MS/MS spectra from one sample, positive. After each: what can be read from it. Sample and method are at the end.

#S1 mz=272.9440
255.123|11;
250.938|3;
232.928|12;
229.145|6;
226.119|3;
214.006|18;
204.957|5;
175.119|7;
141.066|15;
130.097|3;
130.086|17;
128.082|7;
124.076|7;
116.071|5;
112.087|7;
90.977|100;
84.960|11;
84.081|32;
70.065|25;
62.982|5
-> Low-mass fragments fit 70.065 C4H8N+. Possible markers: 70.065 (proline immonium). Eluted at 0.2 min.

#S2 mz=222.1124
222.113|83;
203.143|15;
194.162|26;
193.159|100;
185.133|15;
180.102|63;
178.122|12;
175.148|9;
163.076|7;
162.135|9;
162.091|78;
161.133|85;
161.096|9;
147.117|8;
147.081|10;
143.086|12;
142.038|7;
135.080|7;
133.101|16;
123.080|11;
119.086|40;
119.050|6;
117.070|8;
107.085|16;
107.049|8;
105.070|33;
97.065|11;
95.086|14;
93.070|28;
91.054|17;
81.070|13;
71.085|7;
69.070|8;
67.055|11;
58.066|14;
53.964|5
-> C12H16NO3+; most likely C12H15NO3 as [M+H]+. No structure assigned. Eluted at 3.7 min.
Annotated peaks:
  222.113: C12H16NO3+ precursor
  180.102: C10H14NO2+ loss of C2H2O
  178.122: C11H16NO+ loss of CO2
  163.076: C10H11O2+ loss of C2H5NO
  162.091: C10H12NO+ loss of C2H4O2
  161.096: C11H13O+ loss of CH3NO2
  147.117: C11H15+ loss of CHNO3
  147.081: C10H11O+ loss of C2H5NO2
  143.086: C11H11+ loss of CH5NO3
  135.080: C9H11O+ loss of C3H5NO2
  133.101: C10H13+ loss of C2H3NO3
  123.080: C8H11O+ loss of C4H5NO2
  119.086: C9H11+ loss of C3H5NO3
  119.050: C8H7O+ loss of C4H9NO2
  117.070: C9H9+ loss of C3H7NO3
  107.085: C8H11+ loss of C4H5NO3
  107.049: C7H7O+ loss of C5H9NO2
  105.070: C8H9+ loss of C4H7NO3
  97.065: C6H9O+ loss of C6H7NO2
  95.086: C7H11+ loss of C5H5NO3
  93.070: C7H9+ loss of C5H7NO3
  91.054: C7H7+ loss of C5H9NO3
  81.070: C6H9+ loss of C6H7NO3
  71.085: C5H11+ loss of C7H5NO3
  69.070: C5H9+ loss of C7H7NO3
  67.055: C5H7+ loss of C7H9NO3
  58.066: C3H8N+ loss of C9H8O3

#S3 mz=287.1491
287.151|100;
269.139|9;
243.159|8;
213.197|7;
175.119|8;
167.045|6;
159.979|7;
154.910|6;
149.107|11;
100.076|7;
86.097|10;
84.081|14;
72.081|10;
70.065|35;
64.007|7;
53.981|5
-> Mass differences fit H2O to 269.139, CO2 to 243.159. Low-mass fragments fit 149.107 C9H13N2+, 100.076 C5H10NO+, 86.097 C5H12N+, 84.081 C5H10N+, 72.081 C4H10N+, 70.065 C4H8N+. Possible markers: 86.097 (leucine or isoleucine immonium), 84.081 (lysine or pipecolate immonium), 70.065 (proline immonium). Eluted at 0.4 min.

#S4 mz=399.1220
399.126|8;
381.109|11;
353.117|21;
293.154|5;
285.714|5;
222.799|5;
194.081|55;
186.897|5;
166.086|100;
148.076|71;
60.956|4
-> Mass differences fit CH2O2 to 353.117. Ranked ion formulas (unconfirmed): C17H23N2O7S+ 0.57. Top candidate: [M+H]+ of C17H22N2O7S. Assuming C17H23N2O7S+: fragment formulas: 353.117 C16H21N2O5S+, 194.081 C10H12NO3+, 166.086 C9H12NO2+, 148.076 C9H10NO+. Eluted at 2.5 min.

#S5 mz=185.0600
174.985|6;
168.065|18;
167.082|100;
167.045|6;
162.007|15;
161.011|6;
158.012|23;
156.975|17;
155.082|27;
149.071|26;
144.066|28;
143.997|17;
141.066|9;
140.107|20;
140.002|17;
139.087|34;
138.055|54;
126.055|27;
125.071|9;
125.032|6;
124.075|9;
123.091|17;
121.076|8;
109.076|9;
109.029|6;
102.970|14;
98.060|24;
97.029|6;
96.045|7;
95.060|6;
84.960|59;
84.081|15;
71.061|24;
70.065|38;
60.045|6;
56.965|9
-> Mass differences fit C2H7N to 140.002. Low-mass fragments fit 139.087 C7H11N2O+, 125.071 C6H9N2O+, 124.075 C7H10NO+, 123.091 C7H11N2+, 121.076 C7H9N2+, 109.076 C6H9N2+, 95.060 C5H7N2+, 71.061 C3H7N2+, 70.065 C4H8N+, 60.045 C2H6NO+. Possible markers: 70.065 (proline immonium). Eluted at 0.3 min.

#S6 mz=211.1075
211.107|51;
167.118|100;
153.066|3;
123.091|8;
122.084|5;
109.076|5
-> Composition C10H15N2O3+; not identified further. A better scan would help confirm this. Eluted at 0.3 min.
Annotated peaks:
  211.107: C10H15N2O3+ precursor
  167.118: C9H15N2O+ loss of CO2
  123.091: C7H11N2+ loss of C3H4O3
  109.076: C6H9N2+ loss of C4H6O3

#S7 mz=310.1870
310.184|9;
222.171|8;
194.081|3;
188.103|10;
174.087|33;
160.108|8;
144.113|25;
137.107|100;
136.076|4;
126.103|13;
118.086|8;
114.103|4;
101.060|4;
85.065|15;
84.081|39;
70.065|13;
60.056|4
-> Ion formula probably C14H24N5O3+. Eluted at 0.4 min.
Annotated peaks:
  310.184: C14H24N5O3+ precursor
  222.171: C11H20N5+ loss of C3H4O3
  188.103: C7H14N3O3+ loss of C7H10N2
  174.087: C6H12N3O3+ loss of C8H12N2
  160.108: C6H14N3O2+ loss of C8H10N2O
  144.113: C6H14N3O+ loss of C8H10N2O2
  137.107: C8H13N2+ loss of C6H11N3O3
  136.076: C8H10NO+ loss of C6H14N4O2
  126.103: C6H12N3+ loss of C8H12N2O3
  118.086: C5H12NO2+ loss of C9H12N4O
  85.065: C5H9O+
  84.081: C5H10N+
  70.065: C4H8N+

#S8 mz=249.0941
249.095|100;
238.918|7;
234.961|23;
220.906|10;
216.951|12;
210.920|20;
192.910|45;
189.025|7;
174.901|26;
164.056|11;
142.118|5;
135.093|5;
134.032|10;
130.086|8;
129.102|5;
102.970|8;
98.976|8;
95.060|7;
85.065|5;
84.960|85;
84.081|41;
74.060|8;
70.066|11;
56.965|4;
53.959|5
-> Low-mass fragments fit 130.086 C6H12NO2+, 129.102 C6H13N2O+, 95.060 C5H7N2+, 85.065 C5H9O+, 84.081 C5H10N+, 74.060 C3H8NO+. Possible markers: 84.081 (lysine or pipecolate immonium). Eluted at 0.3 min.

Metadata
Organism: Rattus norvegicus
Mass spectrometer: Q Exactive
Preparation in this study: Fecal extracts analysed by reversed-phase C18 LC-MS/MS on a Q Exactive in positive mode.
Treatment: control diet
Setting: normal light-dark cycle
Material: feces
Dataset: ONR Primary - Rat - fecal
